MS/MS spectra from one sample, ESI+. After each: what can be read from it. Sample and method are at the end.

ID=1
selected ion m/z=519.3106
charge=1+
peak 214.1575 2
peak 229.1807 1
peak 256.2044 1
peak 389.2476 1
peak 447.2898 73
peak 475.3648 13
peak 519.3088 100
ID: Best ion formula, uncertain: C24H48NaO10+. It comes off at 7.7 min.
Ranked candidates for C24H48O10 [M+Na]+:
CC(O)COC(C)COC(C)COC(C)COC(C)COC(C)COC(C)COCCC(=O)O: 0.14
CC(O)COC(C)COC(C)COC(C)COC(C)COC(C)COC(C)COC(C)C(=O)O (in silico): 0.04
other: 0.82
Fragment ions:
519.3088 precursor
447.2898 C21H44NaO8+ (C3H4O2 lost)

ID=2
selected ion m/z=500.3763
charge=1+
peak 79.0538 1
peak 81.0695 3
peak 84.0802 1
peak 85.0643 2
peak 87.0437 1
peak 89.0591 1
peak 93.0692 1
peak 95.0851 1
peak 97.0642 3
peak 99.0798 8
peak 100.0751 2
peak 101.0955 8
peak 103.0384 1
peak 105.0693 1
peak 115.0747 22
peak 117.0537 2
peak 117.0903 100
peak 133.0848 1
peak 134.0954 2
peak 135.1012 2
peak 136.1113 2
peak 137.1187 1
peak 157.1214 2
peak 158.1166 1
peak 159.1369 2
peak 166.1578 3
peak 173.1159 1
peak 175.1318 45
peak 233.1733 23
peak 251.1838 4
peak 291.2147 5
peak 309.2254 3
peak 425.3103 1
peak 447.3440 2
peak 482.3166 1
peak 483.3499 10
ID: Likely PPG (8), CC(O)COC(C)COC(C)COC(C)COC(C)COC(C)COC(C)COC(C)CO (C24H50O9, [M+NH4]+). Likely class: Organooxygen compounds. It comes off at 7.6 min.
Ranked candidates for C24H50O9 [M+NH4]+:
PPG (8), CC(O)COC(C)COC(C)COC(C)COC(C)COC(C)COC(C)COC(C)CO: 0.76
OCCCOCCCOCCCOCCCOCCCOCCCOCCCOCCCO: 0.05
CC(O)COC(C)COC(C)COC(C)COCC(C)OCC(C)OCC(C)OCC(C)O: 0.04
other: 0.15
Fragment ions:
483.3499 C24H51O9+ (NH3 lost)
251.1838 C12H27O5+
233.1733 C12H25O4+
175.1318 C9H19O3+
117.0903 C6H13O2+
115.0747 C6H11O2+
101.0955 C6H13O+
99.0798 C6H11O+

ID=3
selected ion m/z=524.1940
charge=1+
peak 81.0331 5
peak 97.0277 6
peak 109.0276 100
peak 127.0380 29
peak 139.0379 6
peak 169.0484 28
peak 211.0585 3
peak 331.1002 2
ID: Tentatively CC(=O)OCC(COC(C)=O)OC1OC(COC(C)=O)C(OC(C)=O)C(OC(C)=O)C1OC(C)=O or a related isomer (C21H30O14, [M+NH4]+). Likely class: Carboxylic acids and derivatives. It comes off at 7.7 min.
Ranked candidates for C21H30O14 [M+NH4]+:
CC(=O)OCC(COC(C)=O)OC1OC(COC(C)=O)C(OC(C)=O)C(OC(C)=O)C1OC(C)=O: 0.24
CC(=O)OCC(COC1OC(COC(C)=O)C(OC(C)=O)C(OC(C)=O)C1OC(C)=O)OC(C)=O: 0.12
other: 0.64
Fragment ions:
169.0484 C8H9O4+
139.0379 C7H7O3+
127.0380 C6H7O3+
109.0276 C6H5O2+
97.0277 C5H5O2+
81.0331 C5H5O+

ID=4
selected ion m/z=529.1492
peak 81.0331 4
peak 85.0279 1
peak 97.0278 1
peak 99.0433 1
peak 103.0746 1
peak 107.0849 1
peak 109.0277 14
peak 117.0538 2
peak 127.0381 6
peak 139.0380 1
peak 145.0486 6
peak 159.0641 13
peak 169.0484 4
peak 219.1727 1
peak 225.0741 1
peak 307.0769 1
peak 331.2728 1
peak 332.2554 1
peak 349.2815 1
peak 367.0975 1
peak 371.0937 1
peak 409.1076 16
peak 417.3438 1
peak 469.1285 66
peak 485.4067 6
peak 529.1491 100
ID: Tentatively CC(=O)OCC(COC(C)=O)OC1OC(COC(C)=O)C(OC(C)=O)C(OC(C)=O)C1OC(C)=O or a related isomer (C21H30O14, [M+Na]+). It comes off at 7.8 min.
Ranked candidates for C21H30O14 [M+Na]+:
CC(=O)OCC(COC(C)=O)OC1OC(COC(C)=O)C(OC(C)=O)C(OC(C)=O)C1OC(C)=O: 0.18
CC(=O)OCC(COC1OC(COC(C)=O)C(OC(C)=O)C(OC(C)=O)C1OC(C)=O)OC(C)=O: 0.11
COC1OC(C(OC(C)=O)C(COC(C)=O)OC(C)=O)C(OC(C)=O)C(OC(C)=O)C1OC(C)=O: 0.10
Perseitol Heptaacetate, CC(=O)OCC(OC(C)=O)C(OC(C)=O)C(OC(C)=O)C(OC(C)=O)C(COC(C)=O)OC(C)=O: 0.05
other: 0.56
Fragment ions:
529.1491 precursor
469.1285 C19H26NaO12+ (C2H4O2 lost)
409.1076 C17H22NaO10+
169.0484 C8H9O4+
159.0641 C7H11O4+
145.0486 C6H9O4+
127.0381 C6H7O3+
109.0277 C6H5O2+
81.0331 C5H5O+

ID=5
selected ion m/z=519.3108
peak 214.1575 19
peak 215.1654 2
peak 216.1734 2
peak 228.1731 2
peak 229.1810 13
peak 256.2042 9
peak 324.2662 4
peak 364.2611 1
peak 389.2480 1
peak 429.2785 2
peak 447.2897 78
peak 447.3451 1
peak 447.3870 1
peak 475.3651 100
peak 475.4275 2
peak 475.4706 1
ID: Best ion formula, uncertain: C24H48NaO10+. This scan alone may not settle the call. It comes off at 7.6 min.

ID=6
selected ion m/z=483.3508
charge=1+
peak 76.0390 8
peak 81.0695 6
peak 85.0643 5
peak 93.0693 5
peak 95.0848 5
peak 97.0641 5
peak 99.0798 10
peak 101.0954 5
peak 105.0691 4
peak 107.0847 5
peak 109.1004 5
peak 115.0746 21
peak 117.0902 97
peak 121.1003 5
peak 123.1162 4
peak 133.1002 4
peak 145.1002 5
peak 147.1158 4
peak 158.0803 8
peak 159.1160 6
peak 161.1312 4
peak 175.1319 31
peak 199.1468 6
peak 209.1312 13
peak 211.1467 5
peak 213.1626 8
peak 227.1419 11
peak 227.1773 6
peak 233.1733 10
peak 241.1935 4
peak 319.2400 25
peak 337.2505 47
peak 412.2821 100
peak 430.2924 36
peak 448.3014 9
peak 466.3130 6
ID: Best ion formula, uncertain: C24H51O9+. This scan alone may not settle the call. It comes off at 7.5 min.

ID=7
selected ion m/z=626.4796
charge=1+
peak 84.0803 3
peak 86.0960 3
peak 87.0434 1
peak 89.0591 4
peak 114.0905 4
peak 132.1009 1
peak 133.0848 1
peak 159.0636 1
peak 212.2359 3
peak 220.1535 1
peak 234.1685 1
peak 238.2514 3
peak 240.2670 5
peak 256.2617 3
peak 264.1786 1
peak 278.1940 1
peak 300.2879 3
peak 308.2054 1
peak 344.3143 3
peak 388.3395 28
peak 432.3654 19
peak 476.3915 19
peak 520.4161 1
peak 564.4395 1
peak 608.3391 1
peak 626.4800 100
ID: Best ion formula, uncertain: C32H68NO10+. This spectrum alone may not be enough to confirm it. It comes off at 7.8 min.
Fragment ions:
626.4800 precursor
476.3915 C26H54NO6+
432.3654 C24H50NO5+
388.3395 C22H46NO4+
344.3143 C20H42NO3+
300.2879 C18H38NO2+
256.2617 C16H34NO+
240.2670 C16H34N+
238.2514 C16H32N+
212.2359 C14H30N+
89.0591 C4H9O2+

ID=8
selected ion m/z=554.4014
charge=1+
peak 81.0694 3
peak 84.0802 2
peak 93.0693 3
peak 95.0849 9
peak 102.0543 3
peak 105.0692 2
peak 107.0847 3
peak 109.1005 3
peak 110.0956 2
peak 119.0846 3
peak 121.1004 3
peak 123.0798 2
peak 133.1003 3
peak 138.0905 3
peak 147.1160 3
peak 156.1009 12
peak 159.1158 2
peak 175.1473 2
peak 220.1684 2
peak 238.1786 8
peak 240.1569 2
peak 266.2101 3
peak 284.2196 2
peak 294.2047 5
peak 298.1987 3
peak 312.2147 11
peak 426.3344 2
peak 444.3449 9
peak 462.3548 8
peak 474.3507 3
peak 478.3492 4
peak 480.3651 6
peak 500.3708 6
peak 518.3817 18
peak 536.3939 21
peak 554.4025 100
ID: Likely formula C31H55NO7 ([M+H]+, ion C31H56NO7+). It comes off at 7.5 min.
Fragment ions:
554.4025 precursor
518.3817 C31H52NO5+ (2 H2O lost)
500.3708 C31H50NO4+ (3 H2O lost)
480.3651 C28H50NO5+ (C3H6O2 lost)
478.3492 C28H48NO5+ (C3H8O2 lost)
462.3548 C28H48NO4+ (C3H8O3 lost)
444.3449 C28H46NO3+
426.3344 C28H44NO2+
312.2147 C17H30NO4+
298.1987 C16H28NO4+
294.2047 C17H28NO3+
284.2196 C16H30NO3+
266.2101 C16H28NO2+
240.1569 C13H22NO3+
238.1786 C14H24NO2+
220.1684 C14H22NO+
175.1473 C13H19+
159.1158 C12H15+
156.1009 C8H14NO2+
147.1160 C11H15+
138.0905 C8H12NO+
133.1003 C10H13+
123.0798 C8H11O+
121.1004 C9H13+
119.0846 C9H11+
110.0956 C7H12N+
109.1005 C8H13+
107.0847 C8H11+
105.0692 C8H9+
102.0543 C4H8NO2+
95.0849 C7H11+
93.0693 C7H9+
84.0802 C5H10N+
81.0694 C6H9+

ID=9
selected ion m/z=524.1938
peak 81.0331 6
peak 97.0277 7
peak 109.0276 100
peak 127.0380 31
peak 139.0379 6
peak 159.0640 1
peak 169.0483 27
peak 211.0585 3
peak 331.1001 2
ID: Tentatively CC(=O)OCC(COC(C)=O)OC1OC(COC(C)=O)C(OC(C)=O)C(OC(C)=O)C1OC(C)=O or a related isomer (C21H30O14, [M+NH4]+). Likely class: Carboxylic acids and derivatives. It comes off at 7.8 min.
Ranked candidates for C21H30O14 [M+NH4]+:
CC(=O)OCC(COC(C)=O)OC1OC(COC(C)=O)C(OC(C)=O)C(OC(C)=O)C1OC(C)=O: 0.24
CC(=O)OCC(COC1OC(COC(C)=O)C(OC(C)=O)C(OC(C)=O)C1OC(C)=O)OC(C)=O: 0.12
other: 0.64
Fragment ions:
169.0483 C8H9O4+
139.0379 C7H7O3+
127.0380 C6H7O3+
109.0276 C6H5O2+
97.0277 C5H5O2+
81.0331 C5H5O+

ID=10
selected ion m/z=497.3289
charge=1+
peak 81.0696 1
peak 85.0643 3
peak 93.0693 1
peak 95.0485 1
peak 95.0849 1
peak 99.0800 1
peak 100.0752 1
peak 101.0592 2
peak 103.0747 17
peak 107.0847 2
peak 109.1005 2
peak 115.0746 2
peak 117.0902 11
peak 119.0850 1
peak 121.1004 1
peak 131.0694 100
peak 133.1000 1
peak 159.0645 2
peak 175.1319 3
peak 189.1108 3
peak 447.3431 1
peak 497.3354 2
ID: Best ion formula, uncertain: C24H49O10+. It comes off at 7.6 min.
Fragment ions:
131.0694 C6H11O3+
117.0902 C6H13O2+
103.0747 C5H11O2+

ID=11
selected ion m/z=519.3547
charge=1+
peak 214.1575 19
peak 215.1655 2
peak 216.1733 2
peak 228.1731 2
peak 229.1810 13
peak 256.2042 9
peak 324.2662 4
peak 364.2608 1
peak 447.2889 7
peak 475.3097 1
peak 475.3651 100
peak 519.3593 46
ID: Likely formula C33H46N2O3 ([M+H]+, ion C33H47N2O3+). It comes off at 7.5 min.
Fragment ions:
519.3593 precursor
475.3651 C32H47N2O+ (CO2 lost)
324.2662 C23H34N+
256.2042 C18H26N+
229.1810 C16H23N+•
214.1575 C15H20N+

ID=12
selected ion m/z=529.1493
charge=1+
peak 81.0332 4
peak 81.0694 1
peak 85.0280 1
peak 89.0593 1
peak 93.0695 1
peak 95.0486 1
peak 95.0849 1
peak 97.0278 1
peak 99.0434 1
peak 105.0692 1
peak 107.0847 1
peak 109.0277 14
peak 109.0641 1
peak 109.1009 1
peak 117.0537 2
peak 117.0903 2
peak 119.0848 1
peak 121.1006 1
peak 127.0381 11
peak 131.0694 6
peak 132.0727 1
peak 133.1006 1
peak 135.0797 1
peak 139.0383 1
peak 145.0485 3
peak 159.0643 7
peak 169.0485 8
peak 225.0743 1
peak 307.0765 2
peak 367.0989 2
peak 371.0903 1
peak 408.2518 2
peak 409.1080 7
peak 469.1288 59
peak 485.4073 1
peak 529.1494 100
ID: Tentatively CC(=O)OCC(COC(C)=O)OC1OC(COC(C)=O)C(OC(C)=O)C(OC(C)=O)C1OC(C)=O or a related isomer (C21H30O14, [M+Na]+). It comes off at 7.6 min.
Ranked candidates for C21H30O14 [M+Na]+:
CC(=O)OCC(COC(C)=O)OC1OC(COC(C)=O)C(OC(C)=O)C(OC(C)=O)C1OC(C)=O: 0.18
CC(=O)OCC(COC1OC(COC(C)=O)C(OC(C)=O)C(OC(C)=O)C1OC(C)=O)OC(C)=O: 0.11
COC1OC(C(OC(C)=O)C(COC(C)=O)OC(C)=O)C(OC(C)=O)C(OC(C)=O)C1OC(C)=O: 0.10
Perseitol Heptaacetate, CC(=O)OCC(OC(C)=O)C(OC(C)=O)C(OC(C)=O)C(OC(C)=O)C(COC(C)=O)OC(C)=O: 0.05
other: 0.56
Fragment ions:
529.1494 precursor
469.1288 C19H26NaO12+ (C2H4O2 lost)
409.1080 C17H22NaO10+
169.0485 C8H9O4+
159.0643 C7H11O4+
145.0485 C6H9O4+
131.0694 C6H11O3+
127.0381 C6H7O3+
109.0277 C6H5O2+
81.0332 C5H5O+

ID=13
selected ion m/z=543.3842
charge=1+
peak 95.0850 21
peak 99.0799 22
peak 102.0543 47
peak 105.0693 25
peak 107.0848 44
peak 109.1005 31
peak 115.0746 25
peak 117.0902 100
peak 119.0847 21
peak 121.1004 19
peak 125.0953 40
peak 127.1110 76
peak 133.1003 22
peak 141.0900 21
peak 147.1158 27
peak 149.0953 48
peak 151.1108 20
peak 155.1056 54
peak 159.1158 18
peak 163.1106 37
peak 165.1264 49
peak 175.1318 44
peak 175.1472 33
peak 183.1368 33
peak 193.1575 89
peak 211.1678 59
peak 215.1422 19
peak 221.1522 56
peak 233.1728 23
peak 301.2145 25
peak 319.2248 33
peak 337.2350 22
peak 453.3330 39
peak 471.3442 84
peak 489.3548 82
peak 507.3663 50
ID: Best ion formula, uncertain: C30H55O8+. Another ion of the same compound would help confirm this. It comes off at 7.7 min.
Fragment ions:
489.3548 C30H49O5+ (3 H2O lost)
471.3442 C30H47O4+ (H8O4 lost)
453.3330 C30H45O3+ (H10O5 lost)
337.2350 C20H33O4+
233.1728 C12H25O4+
221.1522 C14H21O2+
215.1422 C15H19O+
211.1678 C13H23O2+
193.1575 C13H21O+
183.1368 C11H19O2+
175.1472 C13H19+
175.1318 C9H19O3+
165.1264 C11H17O+
163.1106 C11H15O+
159.1158 C12H15+
155.1056 C9H15O2+
151.1108 C10H15O+
149.0953 C10H13O+
147.1158 C11H15+
141.0900 C8H13O2+
133.1003 C10H13+
127.1110 C8H15O+
125.0953 C8H13O+
121.1004 C9H13+
119.0847 C9H11+
117.0902 C6H13O2+
115.0746 C6H11O2+
109.1005 C8H13+
107.0848 C8H11+
105.0693 C8H9+
99.0799 C6H11O+
95.0850 C7H11+

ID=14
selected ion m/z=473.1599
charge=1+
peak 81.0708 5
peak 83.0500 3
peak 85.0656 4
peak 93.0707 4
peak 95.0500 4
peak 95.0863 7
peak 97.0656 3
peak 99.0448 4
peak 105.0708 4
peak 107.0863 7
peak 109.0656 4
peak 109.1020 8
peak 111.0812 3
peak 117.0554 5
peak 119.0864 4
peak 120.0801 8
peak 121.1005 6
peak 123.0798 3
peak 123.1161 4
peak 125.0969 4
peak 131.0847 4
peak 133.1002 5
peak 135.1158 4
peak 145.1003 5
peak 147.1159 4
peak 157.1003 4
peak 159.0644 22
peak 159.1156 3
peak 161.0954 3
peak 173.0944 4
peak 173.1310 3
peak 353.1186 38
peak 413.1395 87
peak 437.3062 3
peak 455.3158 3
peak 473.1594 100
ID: Likely formula C19H30O12 ([M+Na]+, ion C19H30NaO12+). Likely class: Carboxylic acids and derivatives. It comes off at 7.5 min.
Ranked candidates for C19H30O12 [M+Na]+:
CC(=O)OCC(COC(C)=O)OCC(COC(COC(C)=O)COC(C)=O)OC(C)=O: 0.21
CC(=O)OCC(COCC(COC(C)=O)OC(COC(C)=O)COC(C)=O)OC(C)=O: 0.12
CC(=O)OCC(COCC(COCC(COC(C)=O)OC(C)=O)OC(C)=O)OC(C)=O (in silico): 0.03
CC(=O)OCC(COCC(COC(C)=O)OC(C)=O)OCC(COC(C)=O)OC(C)=O (in silico): 0.03
other: 0.61
Fragment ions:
473.1594 precursor
413.1395 C17H26NaO10+ (C2H4O2 lost)
353.1186 C15H22NaO8+
173.0944 C12H13O+
159.0644 C7H11O4+
157.1003 C12H13+
147.1159 C11H15+
145.1003 C11H13+
135.1158 C10H15+
133.1002 C10H13+
131.0847 C10H11+
123.1161 C9H15+
121.1005 C9H13+

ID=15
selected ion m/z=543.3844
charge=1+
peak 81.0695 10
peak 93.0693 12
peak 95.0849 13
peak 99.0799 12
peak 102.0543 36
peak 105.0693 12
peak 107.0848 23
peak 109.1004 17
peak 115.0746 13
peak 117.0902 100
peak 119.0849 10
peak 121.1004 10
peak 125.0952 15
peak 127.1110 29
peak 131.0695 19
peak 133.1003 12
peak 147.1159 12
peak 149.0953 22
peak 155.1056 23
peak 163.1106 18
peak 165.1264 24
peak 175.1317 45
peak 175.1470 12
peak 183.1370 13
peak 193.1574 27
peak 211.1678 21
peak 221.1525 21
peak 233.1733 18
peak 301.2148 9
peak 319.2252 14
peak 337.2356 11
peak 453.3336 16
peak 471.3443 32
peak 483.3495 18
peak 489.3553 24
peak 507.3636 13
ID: Likely formula C30H54O8 ([M+H]+, ion C30H55O8+). This scan alone may not settle the call. It comes off at 7.5 min.
Fragment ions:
507.3636 C30H51O6+ (2 H2O lost)
489.3553 C30H49O5+ (3 H2O lost)
471.3443 C30H47O4+ (H8O4 lost)
453.3336 C30H45O3+ (H10O5 lost)
337.2356 C20H33O4+
233.1733 C12H25O4+
221.1525 C14H21O2+
211.1678 C13H23O2+
193.1574 C13H21O+
183.1370 C11H19O2+
175.1470 C13H19+
175.1317 C9H19O3+
165.1264 C11H17O+
163.1106 C11H15O+
155.1056 C9H15O2+
149.0953 C10H13O+
147.1159 C11H15+
133.1003 C10H13+
131.0695 C6H11O3+
127.1110 C8H15O+
125.0952 C8H13O+
121.1004 C9H13+
119.0849 C9H11+
117.0902 C6H13O2+
115.0746 C6H11O2+
109.1004 C8H13+
107.0848 C8H11+
105.0693 C8H9+
99.0799 C6H11O+
95.0849 C7H11+
93.0693 C7H9+
81.0695 C6H9+

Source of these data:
Source given for the study: environmental samples
Acquired on: Q Exactive
Preparation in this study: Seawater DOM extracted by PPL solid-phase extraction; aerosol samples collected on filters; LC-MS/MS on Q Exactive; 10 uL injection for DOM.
Material: sea spray aerosol
Time: time point A
Bloom: 2
Setting: BEAST 2018 mesocosm experiment
Dataset: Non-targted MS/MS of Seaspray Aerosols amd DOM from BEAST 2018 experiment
